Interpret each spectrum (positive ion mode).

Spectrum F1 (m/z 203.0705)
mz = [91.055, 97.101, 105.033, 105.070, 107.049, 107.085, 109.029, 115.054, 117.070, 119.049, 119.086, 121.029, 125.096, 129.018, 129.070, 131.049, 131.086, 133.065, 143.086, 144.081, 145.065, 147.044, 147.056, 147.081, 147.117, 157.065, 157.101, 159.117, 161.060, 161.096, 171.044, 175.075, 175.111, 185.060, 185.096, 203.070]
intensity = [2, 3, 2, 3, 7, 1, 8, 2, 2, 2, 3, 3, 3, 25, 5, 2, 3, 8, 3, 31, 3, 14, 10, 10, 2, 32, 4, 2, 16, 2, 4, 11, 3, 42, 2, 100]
label = ["C7H7+ (loss of C5H4O3)", "", "C7H5O+ (loss of C5H6O2)", "C8H9+ (loss of C4H2O3)", "C7H7O+ (loss of C5H4O2)", "", "C6H5O2+ (loss of C6H6O)", "", "C9H9+ (loss of C3H2O3)", "C8H7O+ (loss of C4H4O2)", "C9H11+ (loss of C3O3)", "C7H5O2+ (loss of C5H6O)", "", "", "C10H9+ (loss of C2H2O3)", "C9H7O+ (loss of C3H4O2)", "C10H11+ (loss of C2O3)", "C9H9O+ (loss of C3H2O2)", "", "", "C10H9O+ (loss of C2H2O2)", "C9H7O2+ (loss of C3H4O)", "", "C10H11O+ (loss of C2O2)", "", "C11H9O+ (loss of CH2O2)", "", "", "C10H9O2+ (loss of C2H2O)", "", "C11H7O2+ (loss of CH4O)", "C11H11O2+ (loss of CO)", "", "C12H9O2+ (loss of H2O)", "", "C12H11O3+ (precursor)"]
Assignment: Tentative composition C12H11O3+. This spectrum alone may not be enough to confirm it. Confidence 0.84. Eluted at 7.0 min.

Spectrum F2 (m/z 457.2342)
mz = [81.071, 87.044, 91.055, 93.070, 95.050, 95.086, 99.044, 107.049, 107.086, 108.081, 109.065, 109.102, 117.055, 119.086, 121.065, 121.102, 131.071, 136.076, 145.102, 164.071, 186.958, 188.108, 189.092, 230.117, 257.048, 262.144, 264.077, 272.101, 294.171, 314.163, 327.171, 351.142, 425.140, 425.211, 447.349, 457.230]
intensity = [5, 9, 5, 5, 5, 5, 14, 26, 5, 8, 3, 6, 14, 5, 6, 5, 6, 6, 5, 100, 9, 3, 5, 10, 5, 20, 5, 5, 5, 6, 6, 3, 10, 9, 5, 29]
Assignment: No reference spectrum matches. Candidate ion formulas, none certain: C25H33N2O6+ (78% of fragment height). Low-mass fragments fit 136.076 C8H10NO+, 131.071 C6H11O3+, 121.065 C8H9O+, 117.055 C5H9O3+, 109.102 C8H13+, 108.081 C7H10N+, 107.049 C7H7O+, 99.044 C5H7O2+, 91.055 C7H7+, 87.044 C4H7O2+, 81.071 C6H9+. Eluted at 7.7 min.

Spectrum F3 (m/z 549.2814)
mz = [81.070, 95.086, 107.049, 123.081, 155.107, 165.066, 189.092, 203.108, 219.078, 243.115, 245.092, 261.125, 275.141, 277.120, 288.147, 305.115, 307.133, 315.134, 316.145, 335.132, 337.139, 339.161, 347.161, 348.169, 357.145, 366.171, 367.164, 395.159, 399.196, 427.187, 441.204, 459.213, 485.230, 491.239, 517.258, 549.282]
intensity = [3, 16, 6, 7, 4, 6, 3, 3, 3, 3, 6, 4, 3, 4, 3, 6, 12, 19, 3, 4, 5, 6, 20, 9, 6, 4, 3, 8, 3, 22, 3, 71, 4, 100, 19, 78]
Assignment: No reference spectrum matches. No confident formula. Low-mass fragments fit 123.081 C8H11O+, 107.049 C7H7O+, 95.086 C7H11+. Eluted at 7.6 min.

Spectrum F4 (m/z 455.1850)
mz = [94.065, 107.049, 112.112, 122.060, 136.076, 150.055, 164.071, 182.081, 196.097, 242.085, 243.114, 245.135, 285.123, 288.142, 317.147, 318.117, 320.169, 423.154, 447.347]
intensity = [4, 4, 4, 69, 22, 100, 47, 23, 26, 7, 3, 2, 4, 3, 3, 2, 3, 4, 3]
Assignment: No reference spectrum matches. Candidate ion formulas, none certain: C21H31N2O7S+ (92% of fragment height). Assuming C21H31N2O7S+: fragment formulas: 242.085 C11H16NO3S+, 196.097 C10H14NO3+, 182.081 C9H12NO3+, 164.071 C9H10NO2+, 150.055 C8H8NO2+, 136.076 C8H10NO+, 122.060 C7H8NO+, 107.049 C7H7O+. Eluted at 6.8 min.

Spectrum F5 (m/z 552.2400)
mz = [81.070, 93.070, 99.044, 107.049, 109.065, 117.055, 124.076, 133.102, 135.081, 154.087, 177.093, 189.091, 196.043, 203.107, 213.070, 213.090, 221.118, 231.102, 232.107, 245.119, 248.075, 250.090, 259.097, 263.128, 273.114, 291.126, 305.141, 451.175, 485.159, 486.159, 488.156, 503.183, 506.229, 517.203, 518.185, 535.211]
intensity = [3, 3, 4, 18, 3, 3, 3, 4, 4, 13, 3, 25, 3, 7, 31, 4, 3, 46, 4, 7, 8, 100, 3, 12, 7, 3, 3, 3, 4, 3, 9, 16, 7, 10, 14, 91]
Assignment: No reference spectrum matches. No confident formula. Low-mass fragments fit 154.087 C8H12NO2+, 107.049 C7H7O+. Eluted at 7.2 min.

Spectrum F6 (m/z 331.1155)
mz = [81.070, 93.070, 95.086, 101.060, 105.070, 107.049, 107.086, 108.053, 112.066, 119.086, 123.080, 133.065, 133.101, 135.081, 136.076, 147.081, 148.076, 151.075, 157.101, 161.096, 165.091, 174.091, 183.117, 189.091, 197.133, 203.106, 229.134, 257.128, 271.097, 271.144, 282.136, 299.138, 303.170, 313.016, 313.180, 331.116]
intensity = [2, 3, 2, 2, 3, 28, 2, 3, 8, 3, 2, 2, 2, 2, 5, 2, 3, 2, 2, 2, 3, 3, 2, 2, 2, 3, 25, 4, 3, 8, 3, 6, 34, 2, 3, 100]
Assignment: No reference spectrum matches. No confident formula. Low-mass fragments fit 157.101 C12H13+, 136.076 C8H10NO+, 135.081 C9H11O+, 133.101 C10H13+, 119.086 C9H11+, 107.086 C8H11+, 107.049 C7H7O+, 105.070 C8H9+, 101.060 C5H9O2+, 95.086 C7H11+, 93.070 C7H9+, 81.070 C6H9+. Eluted at 7.1 min.

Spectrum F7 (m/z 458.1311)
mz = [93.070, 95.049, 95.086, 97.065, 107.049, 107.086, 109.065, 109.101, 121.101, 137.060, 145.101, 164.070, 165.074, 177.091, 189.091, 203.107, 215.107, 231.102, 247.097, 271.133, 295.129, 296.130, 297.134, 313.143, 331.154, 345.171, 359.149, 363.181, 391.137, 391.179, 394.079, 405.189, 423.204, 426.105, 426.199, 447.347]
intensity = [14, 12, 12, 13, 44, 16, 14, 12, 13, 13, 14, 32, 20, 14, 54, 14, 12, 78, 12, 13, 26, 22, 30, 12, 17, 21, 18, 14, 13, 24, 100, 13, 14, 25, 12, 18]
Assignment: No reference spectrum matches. No confident formula. Neutral losses: CH4O to 426.105. Low-mass fragments fit 145.101 C11H13+, 121.101 C9H13+, 109.101 C8H13+, 109.065 C7H9O+, 107.086 C8H11+, 107.049 C7H7O+, 97.065 C6H9O+, 95.086 C7H11+, 95.049 C6H7O+, 93.070 C7H9+. Eluted at 7.7 min.

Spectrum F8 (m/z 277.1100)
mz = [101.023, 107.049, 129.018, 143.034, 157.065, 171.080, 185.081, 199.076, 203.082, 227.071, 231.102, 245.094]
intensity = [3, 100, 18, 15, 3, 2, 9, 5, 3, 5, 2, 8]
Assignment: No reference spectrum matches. Candidate ion formulas, none certain: C12H21O5S+ (69% of fragment height). Low-mass fragments fit 107.049 C7H7O+. Eluted at 7.4 min.

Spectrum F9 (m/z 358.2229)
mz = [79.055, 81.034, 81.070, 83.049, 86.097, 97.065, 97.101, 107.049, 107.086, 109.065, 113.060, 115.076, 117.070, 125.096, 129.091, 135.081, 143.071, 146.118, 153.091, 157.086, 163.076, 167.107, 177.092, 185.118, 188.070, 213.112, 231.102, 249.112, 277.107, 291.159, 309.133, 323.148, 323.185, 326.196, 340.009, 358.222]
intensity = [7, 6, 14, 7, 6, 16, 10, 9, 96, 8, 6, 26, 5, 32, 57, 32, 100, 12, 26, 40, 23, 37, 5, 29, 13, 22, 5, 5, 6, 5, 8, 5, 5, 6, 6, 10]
label = ["C6H7+", "C5H5O+", "C6H9+", "C5H7O+", "C5H12N+", "C6H9O+", "C7H13+", "C7H7O+", "C8H11+", "C7H9O+", "C6H9O2+", "C6H11O2+", "C9H9+", "C8H13O+", "C7H13O2+", "C9H11O+", "C7H11O3+", "C7H16NO2+", "C9H13O2+", "C8H13O3+", "C10H11O2+ (loss of C8H21NO4)", "C10H15O2+ (loss of C8H17NO4)", "C11H13O2+ (loss of C7H19NO4)", "C10H17O3+ (loss of C8H15NO3)", "C11H10NO2+ (loss of C7H22O4)", "C11H17O4+ (loss of C7H15NO2)", "", "", "", "C17H23O4+ (loss of CH9NO2)", "", "", "C18H27O5+ (loss of H2O + NH3)", "C17H28NO5+ (loss of CH4O)", "", "C18H32NO6+ (precursor)"]
Assignment: Tentative composition C18H32NO6+. Another ion of the same compound would help confirm this. Confidence 0.82. Eluted at 7.9 min.

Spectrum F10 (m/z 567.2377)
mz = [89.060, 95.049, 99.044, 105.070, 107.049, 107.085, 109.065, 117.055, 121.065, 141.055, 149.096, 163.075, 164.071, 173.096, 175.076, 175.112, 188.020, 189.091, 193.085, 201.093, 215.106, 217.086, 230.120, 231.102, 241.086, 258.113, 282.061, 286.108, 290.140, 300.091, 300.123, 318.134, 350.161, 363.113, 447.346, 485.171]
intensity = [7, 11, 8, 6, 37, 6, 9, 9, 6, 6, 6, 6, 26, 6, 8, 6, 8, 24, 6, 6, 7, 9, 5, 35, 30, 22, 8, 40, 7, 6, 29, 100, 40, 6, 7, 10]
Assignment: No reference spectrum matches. Candidate ion formulas, none certain: C27H39N2O9S+ (100% of fragment height). Low-mass fragments fit 149.096 C10H13O+, 141.055 C7H9O3+, 121.065 C8H9O+, 117.055 C5H9O3+, 109.065 C7H9O+, 107.085 C8H11+, 107.049 C7H7O+, 105.070 C8H9+, 99.044 C5H7O2+, 95.049 C6H7O+, 89.060 C4H9O2+. Eluted at 7.8 min.

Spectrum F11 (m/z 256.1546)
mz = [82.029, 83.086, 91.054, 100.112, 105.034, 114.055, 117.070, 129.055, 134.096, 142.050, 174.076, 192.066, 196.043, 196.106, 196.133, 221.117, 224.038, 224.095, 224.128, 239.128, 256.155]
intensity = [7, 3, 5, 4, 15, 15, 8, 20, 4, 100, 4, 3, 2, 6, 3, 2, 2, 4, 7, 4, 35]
label = ["C4H4NO+ (loss of C9H18O3)", "", "C7H7+ (loss of C6H15NO4)", "C6H14N+ (loss of C7H8O4)", "C7H5O+ (loss of C6H17NO3)", "C5H8NO2+ (loss of C8H14O2)", "C9H9+ (loss of C4H13NO4)", "C6H9O3+ (loss of C7H13NO)", "", "C6H8NO3+ (loss of C7H14O)", "", "", "", "", "", "", "", "", "C12H18NO3+ (loss of CH4O)", "", "C13H22NO4+ (precursor)"]
Assignment: C13H22NO4+; most likely C13H21NO4 as [M+H]+. No structure assigned. Confidence 0.72. Eluted at 6.8 min.

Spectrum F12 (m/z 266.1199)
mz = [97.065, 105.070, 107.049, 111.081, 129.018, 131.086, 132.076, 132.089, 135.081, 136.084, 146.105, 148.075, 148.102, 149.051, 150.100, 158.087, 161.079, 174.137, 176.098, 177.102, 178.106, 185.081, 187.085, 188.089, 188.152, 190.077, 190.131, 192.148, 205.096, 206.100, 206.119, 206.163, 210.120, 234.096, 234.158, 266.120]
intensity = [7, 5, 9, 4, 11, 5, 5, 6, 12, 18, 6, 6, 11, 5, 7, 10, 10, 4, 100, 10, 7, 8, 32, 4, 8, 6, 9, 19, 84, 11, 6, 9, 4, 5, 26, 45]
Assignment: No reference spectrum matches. No confident formula. Low-mass fragments fit 135.081 C9H11O+, 107.049 C7H7O+, 105.070 C8H9+, 97.065 C6H9O+. Eluted at 7.8 min.

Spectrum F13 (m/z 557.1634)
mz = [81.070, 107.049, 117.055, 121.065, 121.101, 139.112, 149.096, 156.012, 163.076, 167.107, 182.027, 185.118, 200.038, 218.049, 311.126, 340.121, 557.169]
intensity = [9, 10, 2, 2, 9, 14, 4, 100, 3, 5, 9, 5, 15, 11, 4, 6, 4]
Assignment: Tentative composition C26H30NaO12+. This spectrum alone may not be enough to confirm it. Some main peaks are unassigned, so the spectrum may be mixed. Eluted at 7.1 min.

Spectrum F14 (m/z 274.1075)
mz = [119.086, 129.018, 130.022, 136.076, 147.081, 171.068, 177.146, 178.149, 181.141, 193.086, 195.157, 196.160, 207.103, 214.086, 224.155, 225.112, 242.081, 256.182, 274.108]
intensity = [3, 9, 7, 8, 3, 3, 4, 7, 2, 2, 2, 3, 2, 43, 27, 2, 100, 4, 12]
label = ["", "C5H5O4+ (loss of C10H11N)", "", "C8H10NO+ (loss of C7H6O3)", "", "", "", "", "", "", "", "", "", "C13H12NO2+ (loss of C2H4O2)", "", "", "C14H12NO3+ (loss of CH4O)", "", "C15H16NO4+ (precursor)"]
Assignment: C15H16NO4+; most likely C15H15NO4 as [M+H]+. No structure assigned. Confidence 0.79. Eluted at 7.3 min.

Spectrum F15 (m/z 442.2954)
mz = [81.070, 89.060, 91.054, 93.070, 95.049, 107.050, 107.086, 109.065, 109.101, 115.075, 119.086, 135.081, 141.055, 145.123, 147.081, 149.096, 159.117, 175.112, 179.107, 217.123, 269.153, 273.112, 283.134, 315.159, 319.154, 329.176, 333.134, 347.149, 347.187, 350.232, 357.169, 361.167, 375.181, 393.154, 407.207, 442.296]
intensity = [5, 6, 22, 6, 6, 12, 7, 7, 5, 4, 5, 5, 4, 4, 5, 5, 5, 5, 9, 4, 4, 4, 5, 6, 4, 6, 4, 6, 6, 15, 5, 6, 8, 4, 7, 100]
label = ["C6H9+", "", "C7H7+", "C7H9+", "C6H7O+", "C7H7O+", "C8H11+", "C7H9O+", "C8H13+", "C6H11O2+", "C9H11+", "C9H11O+", "C7H9O3+", "C8H17O2+", "C10H11O+", "C10H13O+", "C12H15+", "C12H15O+", "C11H15O2+", "C14H17O2+", "C18H21O2+ (loss of C9H19NO2)", "C16H17O4+ (loss of C11H23N)", "C18H19O3+ (loss of C9H21NO)", "C19H23O4+ (loss of C8H17N)", "", "C20H25O4+ (loss of C7H15N)", "", "", "", "C20H32NO4+ (loss of C7H8)", "", "", "", "", "", "C27H40NO4+ (precursor)"]
Assignment: Tentative composition C27H40NO4+. Confidence 0.80. Eluted at 8.0 min.

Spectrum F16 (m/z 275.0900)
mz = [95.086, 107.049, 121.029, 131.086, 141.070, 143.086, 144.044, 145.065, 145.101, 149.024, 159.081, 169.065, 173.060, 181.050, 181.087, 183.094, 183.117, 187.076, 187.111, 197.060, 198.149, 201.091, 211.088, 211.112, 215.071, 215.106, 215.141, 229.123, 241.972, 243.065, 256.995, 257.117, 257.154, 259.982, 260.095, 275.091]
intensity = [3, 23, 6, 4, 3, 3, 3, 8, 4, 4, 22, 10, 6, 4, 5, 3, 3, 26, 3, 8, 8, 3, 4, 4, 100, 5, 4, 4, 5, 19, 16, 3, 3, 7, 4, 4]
label = ["", "C7H7O+ (loss of C8H8O4)", "C7H5O2+ (loss of C8H10O3)", "C10H11+ (loss of C5H4O5)", "", "", "", "C10H9O+ (loss of C5H6O4)", "", "", "C11H11O+ (loss of C4H4O4)", "C12H9O+ (loss of C3H6O4)", "C11H9O2+ (loss of C4H6O3)", "C9H9O4+ (loss of C6H6O)", "", "", "", "C12H11O2+ (loss of C3H4O3)", "", "C13H9O2+ (loss of C2H6O3)", "", "", "", "", "C13H11O3+ (loss of C2H4O2)", "", "", "", "", "C14H11O4+ (loss of CH4O)", "", "", "", "", "", "C15H15O5+ (precursor)"]
Assignment: C15H15O5+; most likely C15H14O5 as [M+H]+. No structure assigned. Confidence 0.82. Eluted at 7.4 min.

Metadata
Source given for the study: environmental samples
Acquired on: Q Exactive
Material: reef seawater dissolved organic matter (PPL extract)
Extract: solid-phase extraction (PPL)
Setting: coral reef, Moorea
Title: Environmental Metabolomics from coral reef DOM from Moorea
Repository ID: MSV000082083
